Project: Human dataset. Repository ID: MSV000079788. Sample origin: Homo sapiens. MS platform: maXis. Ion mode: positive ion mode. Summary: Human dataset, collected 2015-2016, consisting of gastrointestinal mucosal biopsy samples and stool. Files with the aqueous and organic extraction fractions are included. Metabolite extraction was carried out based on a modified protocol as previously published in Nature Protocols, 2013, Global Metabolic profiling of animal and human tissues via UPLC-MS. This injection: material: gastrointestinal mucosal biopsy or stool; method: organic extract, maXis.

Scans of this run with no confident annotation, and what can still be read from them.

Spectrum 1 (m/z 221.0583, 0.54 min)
* 186.0893 -> 100 <C10H10N4+•>
* 185.0814 -> 71 <C10H9N4+ loss of HCl>
* 108.0661 -> 55
* 107.0574 -> 36
* 221.0598 -> 17 <precursor>
* 219.0400 -> 14
* 130.0640 -> 13 <C9H8N+ loss of CH2ClN3>
* 184.0752 -> 13
* 168.0545 -> 12
* 159.0758 -> 11
* 187.0918 -> 10
* 170.0685 -> 9
* 131.0634 -> 9
* 109.0732 -> 8
* 156.0074 -> 7
* 141.9820 -> 7
* 160.0853 -> 7 <C9H10N3+ loss of CClN>
* 126.0109 -> 7 <C6H5ClN+ loss of C4H5N3>
Best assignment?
Ion C10H10ClN4+, likely [M+H]+ of C10H9ClN4; structure open. This scan alone may not settle the call. (p = 0.75)

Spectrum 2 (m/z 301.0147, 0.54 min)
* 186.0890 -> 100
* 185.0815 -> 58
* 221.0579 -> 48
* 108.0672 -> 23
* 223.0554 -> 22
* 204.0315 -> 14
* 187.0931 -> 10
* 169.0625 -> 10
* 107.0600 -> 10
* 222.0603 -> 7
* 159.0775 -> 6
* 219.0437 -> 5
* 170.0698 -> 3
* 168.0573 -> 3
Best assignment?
Neutral losses: SO3 to 221.0579. Tentative formulas, best first: C10H10ClN4O3S+, score 0.13.

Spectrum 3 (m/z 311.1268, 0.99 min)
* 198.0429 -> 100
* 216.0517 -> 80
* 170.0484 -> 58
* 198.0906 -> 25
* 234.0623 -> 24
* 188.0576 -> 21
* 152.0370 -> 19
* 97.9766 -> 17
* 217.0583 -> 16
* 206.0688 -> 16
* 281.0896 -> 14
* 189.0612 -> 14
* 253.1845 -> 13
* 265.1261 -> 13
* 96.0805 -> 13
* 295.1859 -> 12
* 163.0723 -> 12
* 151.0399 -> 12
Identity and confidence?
Low-mass fragments fit 96.0805 C6H10N+.

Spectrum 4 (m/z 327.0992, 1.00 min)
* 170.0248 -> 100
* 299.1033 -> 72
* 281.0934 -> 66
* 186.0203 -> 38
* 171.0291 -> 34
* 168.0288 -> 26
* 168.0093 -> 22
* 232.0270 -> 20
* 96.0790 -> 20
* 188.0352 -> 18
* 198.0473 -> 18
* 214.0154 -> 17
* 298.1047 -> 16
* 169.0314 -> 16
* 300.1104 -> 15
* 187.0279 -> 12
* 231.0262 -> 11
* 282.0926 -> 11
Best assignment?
Neutral losses: CO to 299.1033, CH2O2 to 281.0934.

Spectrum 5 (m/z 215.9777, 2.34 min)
* 134.0047 -> 100 <C7H4NS+ loss of H2O3S>
* 153.9749 -> 15
* 141.9762 -> 13
* 152.0169 -> 13 <C7H6NOS+ loss of O2S>
* 135.0073 -> 11
* 215.9767 -> 9 <precursor>
* 170.9781 -> 8
* 169.9727 -> 8 <C6H4NOS2+ loss of CH2O2>
* 106.9950 -> 7
* 136.0005 -> 6
* 64.9778 -> 6
* 197.9663 -> 6 <C7H4NO2S2+ loss of H2O>
* 194.0767 -> 5
* 101.9995 -> 5 <C3H4NOS+>
* 122.8690 -> 5
* 111.9706 -> 5
* 157.9301 -> 5
* 116.9617 -> 5
Which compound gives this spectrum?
Tentatively 2-Benzothiazolesulfonic acid, O=S(=O)(O)c1nc2ccccc2s1 or a related isomer (C7H5NO3S2, [M+H]+). (p = 0.66).
Chance of each structure for C7H5NO3S2 [M+H]+: 2-Benzothiazolesulfonic acid, O=S(=O)(O)c1nc2ccccc2s1 0.47 | not listed 0.53

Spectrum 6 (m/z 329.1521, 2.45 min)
* 136.0751 -> 100 <C8H10NO+>
* 119.0485 -> 33 <C8H7O+>
* 137.0796 -> 14
* 146.0607 -> 8
* 91.0534 -> 8 <C7H7+>
* 197.0756 -> 8
* 123.0403 -> 7 <C2H7N2O4+>
* 238.1258 -> 6 <C13H20NOS+ loss of C2H5NO3>
* 120.0811 -> 6 <C8H10N+>
* 195.0868 -> 6
* 233.1478 -> 5 <C10H21N2O4+ loss of C5H4S>
* 172.8607 -> 5
* 95.0487 -> 4 <C6H7O+>
* 183.0633 -> 4 <C9H11O4+>
* 260.0497 -> 4
* 288.1688 -> 4
* 252.1096 -> 4
* 142.0871 -> 4
Annotation?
Best ion formula, uncertain: C15H25N2O4S+. (p = 0.70)

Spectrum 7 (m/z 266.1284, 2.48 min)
* 195.0907 -> 100 <C13H11N2+ loss of C3H5NO>
* 266.1283 -> 20 <precursor>
* 196.0934 -> 18
* 117.0419 -> 6
* 169.8297 -> 4
* 167.1257 -> 4
* 124.1105 -> 4
* 92.0510 -> 4
* 136.9191 -> 3
Identity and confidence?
Best ion formula, uncertain: C16H16N3O+. The call may need more than this one scan. (p = 0.57)

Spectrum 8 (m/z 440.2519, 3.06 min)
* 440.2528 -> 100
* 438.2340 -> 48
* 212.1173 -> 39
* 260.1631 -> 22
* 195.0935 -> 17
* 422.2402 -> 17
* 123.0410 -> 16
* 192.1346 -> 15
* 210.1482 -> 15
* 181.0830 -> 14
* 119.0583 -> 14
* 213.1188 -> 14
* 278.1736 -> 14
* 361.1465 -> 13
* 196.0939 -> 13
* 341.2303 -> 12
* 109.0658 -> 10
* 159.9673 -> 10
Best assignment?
Neutral losses: H2O to 422.2402.

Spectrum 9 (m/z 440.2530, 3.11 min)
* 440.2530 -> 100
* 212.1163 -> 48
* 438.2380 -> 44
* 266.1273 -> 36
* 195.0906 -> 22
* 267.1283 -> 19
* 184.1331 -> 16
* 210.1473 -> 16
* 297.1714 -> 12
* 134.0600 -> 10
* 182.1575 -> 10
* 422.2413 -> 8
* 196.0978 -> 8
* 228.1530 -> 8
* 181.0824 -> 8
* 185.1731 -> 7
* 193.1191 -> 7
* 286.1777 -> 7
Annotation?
Neutral losses: H2O to 422.2413.

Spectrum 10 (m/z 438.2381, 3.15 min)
* 438.2378 -> 100 <precursor>
* 212.1175 -> 58 <C13H14N3+>
* 195.0905 -> 18 <C13H11N2+>
* 134.0594 -> 13 <C8H8NO+>
* 420.2282 -> 8 <C25H30N3O3+ loss of H2O>
* 119.0599 -> 8 <C7H7N2+>
* 184.1317 -> 7 <C10H18NO2+>
* 213.1202 -> 6
* 132.0797 -> 5 <C9H10N+>
* 266.1271 -> 5 <C16H16N3O+>
* 421.2270 -> 5
* 210.1479 -> 4 <C12H20NO2+>
* 202.1469 -> 4
* 303.1710 -> 3
* 182.1536 -> 3 <C11H20NO+>
* 163.1094 -> 3
* 150.0902 -> 3 <C9H12NO+>
* 267.1295 -> 3
What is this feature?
Best ion formula, uncertain: C25H32N3O4+. (p = 0.50)

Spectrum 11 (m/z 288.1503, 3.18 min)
* 195.0918 -> 100 <C13H11N2+ loss of C6H7N>
* 288.1493 -> 18 <precursor>
* 196.0942 -> 13
Best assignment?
Tentatively Triphenylguanidine, c1ccc(N=C(Nc2ccccc2)Nc2ccccc2)cc1 (C19H17N3, [M+H]+). Likely class: Benzene and substituted derivatives. (p = 0.65).
Chance of each structure for C19H17N3 [M+H]+: Triphenylguanidine, c1ccc(N=C(Nc2ccccc2)Nc2ccccc2)cc1 0.65 | not listed 0.35

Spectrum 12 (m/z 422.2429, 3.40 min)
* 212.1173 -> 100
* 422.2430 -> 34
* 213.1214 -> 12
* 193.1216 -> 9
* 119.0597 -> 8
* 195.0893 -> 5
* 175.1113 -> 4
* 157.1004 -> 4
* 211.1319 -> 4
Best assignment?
Tentative formulas, best first: C25H32N3O3+, score 0.76. The first would be C25H31N3O3 as [M+H]+. If C25H32N3O3+: peaks explained: 212.1173 C13H14N3+, 211.1319 C12H19O3+, 193.1216 C12H17O2+, 175.1113 C12H15O+, 157.1004 C12H13+, 119.0597 C7H7N2+.

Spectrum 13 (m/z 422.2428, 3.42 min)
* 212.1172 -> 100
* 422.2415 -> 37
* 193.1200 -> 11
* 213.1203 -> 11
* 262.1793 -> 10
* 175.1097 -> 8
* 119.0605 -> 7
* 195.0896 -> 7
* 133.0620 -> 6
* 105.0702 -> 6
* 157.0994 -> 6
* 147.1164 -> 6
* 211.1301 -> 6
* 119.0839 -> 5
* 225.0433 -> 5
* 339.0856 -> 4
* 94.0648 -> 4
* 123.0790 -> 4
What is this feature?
Low-mass fragments fit 147.1164 C11H15+, 105.0702 C8H9+. Tentative formulas, best first: C25H32N3O3+, score 0.47.

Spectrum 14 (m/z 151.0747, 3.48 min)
* 105.0685 -> 100 <C8H9+ loss of CH2O2>
* 91.0534 -> 38 <C7H7+ loss of C2H4O2>
* 106.0740 -> 25
* 133.0674 -> 19
* 92.8950 -> 12
* 106.0930 -> 12
* 70.9128 -> 12
* 92.0556 -> 11
* 103.0539 -> 11 <C8H7+ loss of CH4O2>
* 107.0844 -> 10 <C8H11+ loss of CO2>
* 147.0407 -> 7
* 108.0934 -> 6
Which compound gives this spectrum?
Best ion formula, uncertain: C9H11O2+. This scan alone may not settle the call. (p = 0.76)

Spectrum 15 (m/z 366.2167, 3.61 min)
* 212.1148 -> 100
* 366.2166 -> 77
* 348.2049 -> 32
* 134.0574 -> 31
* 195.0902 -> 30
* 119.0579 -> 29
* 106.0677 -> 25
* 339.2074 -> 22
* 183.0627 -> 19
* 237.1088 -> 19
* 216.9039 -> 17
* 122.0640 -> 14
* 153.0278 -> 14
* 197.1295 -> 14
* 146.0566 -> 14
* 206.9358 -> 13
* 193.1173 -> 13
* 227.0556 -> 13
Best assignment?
Neutral losses: H2O to 348.2049.
